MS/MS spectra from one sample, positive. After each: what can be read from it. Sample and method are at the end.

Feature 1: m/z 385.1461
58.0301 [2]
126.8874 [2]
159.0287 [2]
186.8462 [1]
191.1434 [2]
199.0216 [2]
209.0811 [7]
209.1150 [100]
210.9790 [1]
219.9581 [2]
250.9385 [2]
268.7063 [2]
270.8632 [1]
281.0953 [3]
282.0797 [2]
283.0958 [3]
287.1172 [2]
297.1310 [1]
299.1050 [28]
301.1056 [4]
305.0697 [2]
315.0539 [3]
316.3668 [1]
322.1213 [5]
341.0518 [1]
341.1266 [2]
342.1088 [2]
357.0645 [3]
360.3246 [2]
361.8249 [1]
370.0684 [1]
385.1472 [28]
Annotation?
Assigned ions: 209.1150 C10H18NaO3+, 209.0811 C11H13O4+. Likely formula C16H26O9 ([M+Na]+, ion C16H26NaO9+). CE 20.

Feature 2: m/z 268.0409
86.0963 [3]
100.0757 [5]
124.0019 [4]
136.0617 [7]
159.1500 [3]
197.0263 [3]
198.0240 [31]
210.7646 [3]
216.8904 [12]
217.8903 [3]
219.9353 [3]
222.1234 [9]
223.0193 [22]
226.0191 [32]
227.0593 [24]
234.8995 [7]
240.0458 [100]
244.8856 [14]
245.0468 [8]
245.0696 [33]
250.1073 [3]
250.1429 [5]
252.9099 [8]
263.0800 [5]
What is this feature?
Precursor loses CO to 240.0458, CH3NO to 223.0193. CE 25.

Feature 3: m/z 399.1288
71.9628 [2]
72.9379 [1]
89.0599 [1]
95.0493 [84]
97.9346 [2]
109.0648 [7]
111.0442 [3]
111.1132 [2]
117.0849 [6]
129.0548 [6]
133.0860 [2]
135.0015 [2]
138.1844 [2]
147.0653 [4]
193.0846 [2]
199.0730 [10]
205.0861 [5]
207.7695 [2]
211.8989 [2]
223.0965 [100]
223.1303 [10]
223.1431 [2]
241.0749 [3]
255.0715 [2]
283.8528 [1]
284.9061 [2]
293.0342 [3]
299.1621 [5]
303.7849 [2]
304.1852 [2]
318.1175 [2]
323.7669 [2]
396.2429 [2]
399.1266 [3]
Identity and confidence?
Fragment formulas: 223.0965 C12H15O4+, 129.0548 C6H9O3+, 109.0648 C7H9O+, 95.0493 C6H7O+. Likely formula C18H22O10 ([M+H]+, ion C18H23O10+). CE 20.

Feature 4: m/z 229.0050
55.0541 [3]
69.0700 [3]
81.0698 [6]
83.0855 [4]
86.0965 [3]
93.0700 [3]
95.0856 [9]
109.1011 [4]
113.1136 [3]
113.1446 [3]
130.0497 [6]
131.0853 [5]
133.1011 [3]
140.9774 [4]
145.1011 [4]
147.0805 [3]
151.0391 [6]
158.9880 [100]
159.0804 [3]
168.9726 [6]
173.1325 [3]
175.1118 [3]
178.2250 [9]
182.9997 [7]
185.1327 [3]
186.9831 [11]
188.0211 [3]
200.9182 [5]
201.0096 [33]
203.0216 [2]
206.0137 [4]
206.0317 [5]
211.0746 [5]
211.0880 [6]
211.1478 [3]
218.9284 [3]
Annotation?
The ion is C14H6KO+. This ion alone may not settle the call. CE 25.

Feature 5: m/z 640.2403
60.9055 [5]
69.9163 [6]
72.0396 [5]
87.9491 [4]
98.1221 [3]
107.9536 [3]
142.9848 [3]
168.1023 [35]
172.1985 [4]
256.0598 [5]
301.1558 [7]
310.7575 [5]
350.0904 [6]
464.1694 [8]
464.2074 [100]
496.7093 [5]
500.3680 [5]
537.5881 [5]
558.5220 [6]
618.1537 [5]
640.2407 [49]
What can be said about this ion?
Precursor loses C6H8O6 to 464.2074. Low-mass fragments fit 168.1023 C9H14NO2+. CE 15.

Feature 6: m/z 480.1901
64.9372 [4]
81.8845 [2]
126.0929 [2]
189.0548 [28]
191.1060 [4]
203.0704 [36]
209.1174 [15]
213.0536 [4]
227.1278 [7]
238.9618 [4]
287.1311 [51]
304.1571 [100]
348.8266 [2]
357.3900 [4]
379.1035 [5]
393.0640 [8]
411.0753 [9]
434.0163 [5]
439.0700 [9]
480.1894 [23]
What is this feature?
Formula candidates: C23H31ClN3O6+ (score 0.10, explains 65%). Precursor loses C6H8O6 to 304.1571. CE 20.

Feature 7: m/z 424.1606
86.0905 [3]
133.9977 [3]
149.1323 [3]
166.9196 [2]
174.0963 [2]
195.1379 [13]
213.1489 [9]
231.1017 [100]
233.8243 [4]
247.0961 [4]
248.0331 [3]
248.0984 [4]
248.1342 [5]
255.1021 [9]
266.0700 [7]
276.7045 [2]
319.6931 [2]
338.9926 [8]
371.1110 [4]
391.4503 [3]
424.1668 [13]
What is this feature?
[M+NH4]+ of C20H22O9; a weak lead is O=C(O)C1OC(Oc2cc(O)cc(CCc3cccc(O)c3)c2)C(O)C(O)C1O or something close to it. Class: Stilbenes. CE 20.
Possible structures for C20H22O9 [M+NH4]+ (probability): O=C(O)C1OC(Oc2cccc(CCc3cc(O)cc(O)c3)c2)C(O)C(O)C1O, p=0.28 | O=C(O)C1OC(Oc2cc(O)cc(CCc3cccc(O)c3)c2)C(O)C(O)C1O, p=0.19 | O=C(O)C1OC(Oc2cc(O)cc(CCc3ccccc3O)c2)C(O)C(O)C1O, p=0.11 | dihydroresveratrol-3-O-glucuronide, O=C(O)C1OC(Oc2cc(O)cc(CCc3ccc(O)cc3)c2)C(O)C(O)C1O, p=0.07 | not listed, p=0.35

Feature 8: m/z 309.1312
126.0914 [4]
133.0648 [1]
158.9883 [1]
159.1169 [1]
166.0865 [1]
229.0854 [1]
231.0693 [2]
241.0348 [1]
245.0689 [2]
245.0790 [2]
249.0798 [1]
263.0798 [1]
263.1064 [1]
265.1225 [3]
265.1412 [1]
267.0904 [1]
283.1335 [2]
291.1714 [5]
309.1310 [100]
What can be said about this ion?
Precursor loses CO2 to 265.1412. Low-mass fragments fit 166.0865 C9H12NO2+, 159.1169 C12H15+, 126.0914 C7H12NO+. CE 20.

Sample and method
Study organism: Homo sapiens
Study: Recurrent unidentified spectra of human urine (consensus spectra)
